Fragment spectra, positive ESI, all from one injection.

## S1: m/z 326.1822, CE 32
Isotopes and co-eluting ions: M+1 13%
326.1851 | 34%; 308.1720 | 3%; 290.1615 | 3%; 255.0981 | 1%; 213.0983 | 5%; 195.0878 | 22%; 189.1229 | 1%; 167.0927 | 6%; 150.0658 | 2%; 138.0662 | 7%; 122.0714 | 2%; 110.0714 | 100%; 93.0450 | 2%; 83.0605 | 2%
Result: Ion C14H24N5O4+, likely [M+H]+ of C14H23N5O4; structure open. Likely class: Polypeptides. It comes off at 2.9 min.
Chance of each structure for C14H23N5O4 [M+H]+: CC(C)CC(NC(=O)CNC(=O)C(N)Cc1cnc[nH]1)C(=O)O (6%); CCC(C)C(NC(=O)CNC(=O)C(N)Cc1cnc[nH]1)C(=O)O (5%); none of these (89%)
Peak assignments: 326.1851 C14H24N5O4+ (precursor); 213.0983 C8H13N4O3+; 195.0878 C8H11N4O2+; 167.0927 C7H11N4O+; 138.0662 C6H8N3O+; 110.0714 C5H8N3+

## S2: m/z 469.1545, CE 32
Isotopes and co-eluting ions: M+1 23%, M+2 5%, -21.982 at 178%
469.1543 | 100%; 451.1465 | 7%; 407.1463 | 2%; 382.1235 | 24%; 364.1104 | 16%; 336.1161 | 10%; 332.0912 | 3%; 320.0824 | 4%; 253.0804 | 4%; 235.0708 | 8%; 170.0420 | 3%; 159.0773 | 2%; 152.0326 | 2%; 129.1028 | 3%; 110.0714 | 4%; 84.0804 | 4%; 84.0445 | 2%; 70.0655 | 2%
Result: Ion C17H26N4NaO10+, likely [M+Na]+ of C17H26N4O10; structure open. Another ion of the same compound would help confirm this. It comes off at 2.9 min.
Peak assignments: 469.1543 C17H26N4NaO10+ (precursor); 364.1104 C14H19N3NaO7+; 336.1161 C13H19N3NaO6+; 253.0804 C9H14N2NaO5+; 235.0708 C11H11N2O4+; 170.0420 C5H9NNaO4+; 152.0326 C5H7NNaO3+; 129.1028 C6H13N2O+; 110.0714 C5H8N3+; 84.0804 C5H10N+; 84.0445 C4H6NO+; 70.0655 C4H8N+

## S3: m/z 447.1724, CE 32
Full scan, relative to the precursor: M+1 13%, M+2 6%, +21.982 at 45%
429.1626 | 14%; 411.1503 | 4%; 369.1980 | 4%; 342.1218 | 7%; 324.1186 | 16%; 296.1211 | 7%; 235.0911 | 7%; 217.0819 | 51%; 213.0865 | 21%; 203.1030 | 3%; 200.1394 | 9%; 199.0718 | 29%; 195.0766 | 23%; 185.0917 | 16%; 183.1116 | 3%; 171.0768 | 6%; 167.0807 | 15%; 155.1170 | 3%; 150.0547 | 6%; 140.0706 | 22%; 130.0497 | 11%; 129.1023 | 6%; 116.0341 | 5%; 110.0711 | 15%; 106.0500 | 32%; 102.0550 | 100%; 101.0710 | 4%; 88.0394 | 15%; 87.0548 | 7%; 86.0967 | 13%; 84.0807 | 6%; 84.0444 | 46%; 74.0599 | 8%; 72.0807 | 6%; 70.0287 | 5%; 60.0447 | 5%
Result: Ion C17H27N4O10+, likely [M+H]+ of C17H26N4O10; structure open. It comes off at 2.9 min.
Peak assignments: 429.1626 C17H25N4O9+; 324.1186 C14H18N3O6+; 217.0819 C8H13N2O5+; 213.0865 C9H13N2O4+; 200.1394 C9H18N3O2+; 199.0718 C8H11N2O4+; 195.0766 C9H11N2O3+; 185.0917 C8H13N2O3+; 171.0768 C7H11N2O3+; 167.0807 C8H11N2O2+; 150.0547 C8H8NO2+; 140.0706 C7H10NO2+; 130.0497 C5H8NO3+; 129.1023 C6H13N2O+; 116.0341 C4H6NO3+; 110.0711 C5H8N3+; 106.0500 C3H8NO3+; 102.0550 C4H8NO2+; 101.0710 C4H9N2O+; 88.0394 C3H6NO2+; 87.0548 C3H7N2O+; 86.0967 C5H12N+; 84.0807 C5H10N+; 84.0444 C4H6NO+; 74.0599 C3H8NO+; 72.0807 C4H10N+; 70.0287 C3H4NO+; 60.0447 C2H6NO+

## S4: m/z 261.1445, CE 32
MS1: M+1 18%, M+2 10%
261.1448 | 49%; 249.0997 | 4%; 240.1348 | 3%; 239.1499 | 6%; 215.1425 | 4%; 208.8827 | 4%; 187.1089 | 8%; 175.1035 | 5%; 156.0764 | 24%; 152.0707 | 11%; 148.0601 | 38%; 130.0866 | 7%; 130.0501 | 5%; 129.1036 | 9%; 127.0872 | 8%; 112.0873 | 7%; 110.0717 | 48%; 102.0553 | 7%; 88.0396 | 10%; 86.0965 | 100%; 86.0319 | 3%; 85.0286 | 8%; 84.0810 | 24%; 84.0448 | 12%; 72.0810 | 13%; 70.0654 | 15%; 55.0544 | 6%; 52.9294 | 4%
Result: [M+H]+ of C11H20N2O5; a weak lead is Isoleucylglutamate, CCC(C)C(N)C(=O)NC(CCC(=O)O)C(=O)O or something close to it. It comes off at 2.7 min.
Peak assignments: 261.1448 C11H21N2O5+ (precursor); 152.0707 C8H10NO2+; 148.0601 C5H10NO4+; 130.0866 C6H12NO2+; 130.0501 C5H8NO3+; 127.0872 C6H11N2O+; 102.0553 C4H8NO2+; 88.0396 C3H6NO2+; 86.0965 C5H12N+; 85.0286 C4H5O2+; 84.0810 C5H10N+; 84.0448 C4H6NO+; 72.0810 C4H10N+; 70.0654 C4H8N+; 55.0544 C4H7+

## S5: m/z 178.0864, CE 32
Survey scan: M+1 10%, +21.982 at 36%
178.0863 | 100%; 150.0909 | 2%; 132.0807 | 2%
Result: The ion is C10H12NO2+. This scan alone may not settle the call. It comes off at 2.9 min.
Peak assignments: 178.0863 C10H12NO2+ (precursor); 150.0909 C9H12NO+; 132.0807 C9H10N+

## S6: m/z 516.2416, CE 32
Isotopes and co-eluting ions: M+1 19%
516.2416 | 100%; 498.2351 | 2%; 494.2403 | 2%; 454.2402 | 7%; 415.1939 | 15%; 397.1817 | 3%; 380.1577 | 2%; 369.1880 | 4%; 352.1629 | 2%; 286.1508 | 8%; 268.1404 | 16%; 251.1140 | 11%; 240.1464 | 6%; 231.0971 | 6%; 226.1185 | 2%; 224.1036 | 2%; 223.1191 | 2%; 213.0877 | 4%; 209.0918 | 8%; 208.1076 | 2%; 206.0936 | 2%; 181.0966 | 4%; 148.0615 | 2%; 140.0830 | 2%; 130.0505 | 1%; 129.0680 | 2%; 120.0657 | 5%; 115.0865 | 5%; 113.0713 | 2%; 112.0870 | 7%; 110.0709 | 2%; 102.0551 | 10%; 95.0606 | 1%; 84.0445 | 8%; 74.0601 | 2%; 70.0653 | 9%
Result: Low-mass fragments fit 148.0615 C6H6N5+, 130.0505 C5H8NO3+, 120.0657 C4H10NO3+, 115.0865 C5H11N2O+, 113.0713 C5H9N2O+, 112.0870 C5H10N3+, 110.0709 C5H8N3+, 102.0551 C4H8NO2+, 95.0606 C5H7N2+, 84.0445 C4H6NO+, 74.0601 C3H8NO+, 70.0653 C4H8N+. Often a marker: 84.0445 (glutamate or glutamine fragment), 70.0653 (proline immonium); isomers are possible. It comes off at 2.7 min.

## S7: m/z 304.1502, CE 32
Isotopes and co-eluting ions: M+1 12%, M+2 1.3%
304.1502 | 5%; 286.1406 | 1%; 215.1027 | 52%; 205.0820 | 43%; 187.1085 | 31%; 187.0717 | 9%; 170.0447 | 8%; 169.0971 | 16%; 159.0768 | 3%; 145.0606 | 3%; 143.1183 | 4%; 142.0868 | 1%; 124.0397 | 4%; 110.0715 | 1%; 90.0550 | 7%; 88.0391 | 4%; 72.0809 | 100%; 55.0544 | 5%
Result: Ion C12H22N3O6+, likely [M+H]+ of C12H21N3O6; structure open. Likely class: Polypeptides. It comes off at 2.8 min.
Chance of each structure for C12H21N3O6 [M+H]+: Val-Asp-Ala, CC(NC(=O)C(CC(=O)O)NC(=O)C(N)C(C)C)C(=O)O (30%); none of these (70%)
Peak assignments: 304.1502 C12H22N3O6+ (precursor); 215.1027 C9H15N2O4+; 205.0820 C7H13N2O5+; 187.1085 C8H15N2O3+; 187.0717 C7H11N2O4+; 170.0447 C7H8NO4+; 169.0971 C8H13N2O2+; 124.0397 C6H6NO2+; 90.0550 C3H8NO2+; 72.0809 C4H10N+; 55.0544 C4H7+

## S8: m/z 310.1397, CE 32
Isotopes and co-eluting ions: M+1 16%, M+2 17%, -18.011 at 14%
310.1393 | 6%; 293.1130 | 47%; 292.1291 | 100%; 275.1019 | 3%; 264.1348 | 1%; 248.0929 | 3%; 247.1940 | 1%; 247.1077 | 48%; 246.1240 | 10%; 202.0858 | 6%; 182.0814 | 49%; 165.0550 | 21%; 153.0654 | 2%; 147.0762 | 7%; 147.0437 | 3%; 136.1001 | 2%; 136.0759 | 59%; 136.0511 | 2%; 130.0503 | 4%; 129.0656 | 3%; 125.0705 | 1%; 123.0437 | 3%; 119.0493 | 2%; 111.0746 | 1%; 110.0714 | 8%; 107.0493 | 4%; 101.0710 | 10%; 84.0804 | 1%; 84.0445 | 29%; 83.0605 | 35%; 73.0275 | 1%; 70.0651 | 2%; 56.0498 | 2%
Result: [M+H]+ of C14H19N3O5; probably Gln-Tyr, NC(=O)CCC(N)C(=O)NC(Cc1ccc(O)cc1)C(=O)O or a near isomer. Likely class: Carboxylic acids and derivatives. It comes off at 2.9 min.
Chance of each structure for C14H19N3O5 [M+H]+: Gln-Tyr, NC(=O)CCC(N)C(=O)NC(Cc1ccc(O)cc1)C(=O)O (72%); none of these (28%)
Peak assignments: 310.1393 C14H20N3O5+ (precursor); 293.1130 C14H17N2O5+; 292.1291 C14H18N3O4+; 247.1077 C13H15N2O3+; 246.1240 C13H16N3O2+; 202.0858 C12H12NO2+; 182.0814 C9H12NO3+; 165.0550 C9H9O3+; 147.0762 C5H11N2O3+; 136.0759 C8H10NO+; 110.0714 C5H8N3+; 101.0710 C4H9N2O+; 84.0445 C4H6NO+; 83.0605 C4H7N2+

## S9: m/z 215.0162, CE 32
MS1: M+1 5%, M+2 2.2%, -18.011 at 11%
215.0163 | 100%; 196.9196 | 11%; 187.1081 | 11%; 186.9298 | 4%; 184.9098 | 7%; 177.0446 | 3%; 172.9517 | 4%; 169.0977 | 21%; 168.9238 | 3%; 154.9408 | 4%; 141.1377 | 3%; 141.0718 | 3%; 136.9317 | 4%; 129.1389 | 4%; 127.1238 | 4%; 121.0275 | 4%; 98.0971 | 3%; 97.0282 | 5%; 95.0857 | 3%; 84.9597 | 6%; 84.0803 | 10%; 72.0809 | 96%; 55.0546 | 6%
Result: No annotation. It comes off at 2.8 min.

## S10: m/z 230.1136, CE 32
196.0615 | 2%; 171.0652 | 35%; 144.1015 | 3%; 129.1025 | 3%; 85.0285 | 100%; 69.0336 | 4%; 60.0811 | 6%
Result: Ion formula probably C9H16N3O4+. The spectrum may be mixed. It comes off at 2.9 min.
Peak assignments: 171.0652 C8H11O4+; 85.0285 C4H5O2+; 60.0811 C3H10N+

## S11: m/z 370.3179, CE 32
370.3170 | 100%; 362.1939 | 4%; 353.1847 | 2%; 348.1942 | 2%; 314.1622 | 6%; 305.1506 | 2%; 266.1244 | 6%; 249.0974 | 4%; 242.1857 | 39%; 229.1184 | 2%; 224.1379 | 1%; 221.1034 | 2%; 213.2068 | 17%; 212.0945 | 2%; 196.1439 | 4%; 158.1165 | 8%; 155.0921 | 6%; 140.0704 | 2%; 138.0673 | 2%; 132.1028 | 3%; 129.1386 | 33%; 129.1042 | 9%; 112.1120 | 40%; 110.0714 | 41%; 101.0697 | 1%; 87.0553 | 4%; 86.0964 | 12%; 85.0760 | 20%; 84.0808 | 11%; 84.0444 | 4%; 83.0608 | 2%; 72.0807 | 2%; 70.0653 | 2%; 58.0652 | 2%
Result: Formula candidates: C19H40N5O2+ (73% of fragment height). The first would be C19H39N5O2 as [M+H]+. Assuming C19H40N5O2+: peaks explained: 242.1857 C12H24N3O2+, 213.2068 C11H25N4+, 196.1439 C10H18N3O+, 155.0921 C6H11N4O+, 132.1028 C6H14NO2+, 129.1386 C7H17N2+, 112.1120 C7H14N+, 110.0714 C5H8N3+, 87.0553 C3H7N2O+, 86.0964 C5H12N+, 85.0760 C4H9N2+, 84.0808 C5H10N+, 84.0444 C4H6NO+, 83.0608 C4H7N2+, 72.0807 C4H10N+, 70.0653 C4H8N+, 58.0652 C3H8N+. The spectrum may be mixed. It comes off at 2.9 min.

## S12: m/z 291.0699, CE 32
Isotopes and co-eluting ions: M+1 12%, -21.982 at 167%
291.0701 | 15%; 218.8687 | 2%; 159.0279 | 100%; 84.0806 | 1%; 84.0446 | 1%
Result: [M+Na]+ of C10H12N4O5; best candidate, uncertain: Inosine, O=c1nc[nH]c2c1ncn2C1OC(CO)C(O)C1O. It comes off at 2.8 min.
Chance of each structure for C10H12N4O5 [M+Na]+: Inosine, O=c1nc[nH]c2c1ncn2C1OC(CO)C(O)C1O (64%); O=C1N=CN=C2C1C=NN2C1OC(CO)C(O)C1O (9%); 2-(hydroxymethyl)-5-(7H-purin-6-yloxy)oxolane-3,4-diol, OCC1OC(Oc2ncnc3nc[nH]c23)C(O)C1O (3%); none of these (24%)
Peak assignments: 291.0701 C10H12N4NaO5+ (precursor); 159.0279 C5H4N4NaO+

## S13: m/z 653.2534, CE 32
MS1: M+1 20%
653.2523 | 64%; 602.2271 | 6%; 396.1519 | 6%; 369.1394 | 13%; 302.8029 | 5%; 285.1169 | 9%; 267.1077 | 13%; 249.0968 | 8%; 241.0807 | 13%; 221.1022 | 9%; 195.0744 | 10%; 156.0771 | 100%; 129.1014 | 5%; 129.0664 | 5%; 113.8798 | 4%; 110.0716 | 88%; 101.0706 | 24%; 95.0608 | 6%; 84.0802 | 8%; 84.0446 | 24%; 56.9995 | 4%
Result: Ion formula probably C26H37N8O12+. It comes off at 2.8 min.
Peak assignments: 653.2523 C26H37N8O12+ (precursor); 396.1519 C16H22N5O7+; 267.1077 C10H19O8+; 249.0968 C10H17O7+; 241.0807 C8H11N5O4+•; 221.1022 C9H17O6+; 156.0771 C6H10N3O2+; 129.0664 C5H9N2O2+; 110.0716 C5H8N3+; 101.0706 C4H9N2O+; 95.0608 C5H7N2+; 84.0802 C5H10N+; 84.0446 C4H6NO+

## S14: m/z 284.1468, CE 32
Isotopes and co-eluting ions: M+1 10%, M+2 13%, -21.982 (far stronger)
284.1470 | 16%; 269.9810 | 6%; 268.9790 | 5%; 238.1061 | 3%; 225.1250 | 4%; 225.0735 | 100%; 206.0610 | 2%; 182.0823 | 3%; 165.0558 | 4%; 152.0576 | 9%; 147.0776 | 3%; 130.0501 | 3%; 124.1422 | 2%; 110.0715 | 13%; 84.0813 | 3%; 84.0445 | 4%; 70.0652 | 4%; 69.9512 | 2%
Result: Ion C12H23NNaO5+, likely [M+Na]+ of C12H23NO5; structure open. It comes off at 2.9 min.
Peak assignments: 284.1470 C12H23NNaO5+ (precursor); 225.0735 C9H14NaO5+; 84.0445 C4H6NO+; 70.0652 C4H8N+

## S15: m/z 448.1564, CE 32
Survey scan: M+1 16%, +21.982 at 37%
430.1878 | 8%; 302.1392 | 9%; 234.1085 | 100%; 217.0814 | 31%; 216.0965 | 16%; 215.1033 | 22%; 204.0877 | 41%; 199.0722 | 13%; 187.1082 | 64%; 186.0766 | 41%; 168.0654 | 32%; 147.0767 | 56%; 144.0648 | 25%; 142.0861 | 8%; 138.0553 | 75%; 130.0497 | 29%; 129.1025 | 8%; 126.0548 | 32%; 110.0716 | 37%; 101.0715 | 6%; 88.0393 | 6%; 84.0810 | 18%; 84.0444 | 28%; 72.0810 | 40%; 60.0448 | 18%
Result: Ion formula probably C17H26N3O11+. It comes off at 2.8 min.
Peak assignments: 234.1085 C8H16N3O5+; 217.0814 C8H13N2O5+; 215.1033 C9H15N2O4+; 204.0877 C8H14NO5+; 199.0722 C8H11N2O4+; 187.1082 C8H15N2O3+; 186.0766 C8H12NO4+; 168.0654 C8H10NO3+; 147.0767 C5H11N2O3+; 144.0648 C6H10NO3+; 142.0861 C7H12NO2+; 138.0553 C7H8NO2+; 130.0497 C5H8NO3+; 129.1025 C6H13N2O+; 126.0548 C6H8NO2+; 110.0716 C5H8N3+; 101.0715 C4H9N2O+; 88.0393 C3H6NO2+; 84.0810 C5H10N+; 84.0444 C4H6NO+; 72.0810 C4H10N+; 60.0448 C2H6NO+

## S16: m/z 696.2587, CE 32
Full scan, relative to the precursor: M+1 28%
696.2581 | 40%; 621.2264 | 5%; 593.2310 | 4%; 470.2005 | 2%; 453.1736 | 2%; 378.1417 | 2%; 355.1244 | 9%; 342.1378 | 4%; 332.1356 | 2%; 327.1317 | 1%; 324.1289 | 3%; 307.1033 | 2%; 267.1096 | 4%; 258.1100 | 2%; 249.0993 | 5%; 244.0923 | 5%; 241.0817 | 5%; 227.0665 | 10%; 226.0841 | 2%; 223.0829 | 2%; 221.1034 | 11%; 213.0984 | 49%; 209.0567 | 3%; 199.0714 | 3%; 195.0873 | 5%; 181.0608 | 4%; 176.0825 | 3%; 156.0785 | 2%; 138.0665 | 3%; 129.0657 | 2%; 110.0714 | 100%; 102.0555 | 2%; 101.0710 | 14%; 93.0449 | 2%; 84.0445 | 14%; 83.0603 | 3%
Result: Low-mass fragments fit 110.0714 C5H8N3+, 101.0710 C4H9N2O+, 84.0445 C4H6NO+. Often a marker: 110.0714 (histidine immonium); isomers are possible. It comes off at 2.9 min.

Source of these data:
Organism or sample type: Homo sapiens
MS platform: Thermo Q Exactive HF-X Orbitrap
Study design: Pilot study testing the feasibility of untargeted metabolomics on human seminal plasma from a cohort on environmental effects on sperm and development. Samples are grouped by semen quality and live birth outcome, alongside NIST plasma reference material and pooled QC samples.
Material: seminal plasma
Birth outcome: Live birth
Clinical group: normal semen quality
This injection: seminal quality: NSQ
Study: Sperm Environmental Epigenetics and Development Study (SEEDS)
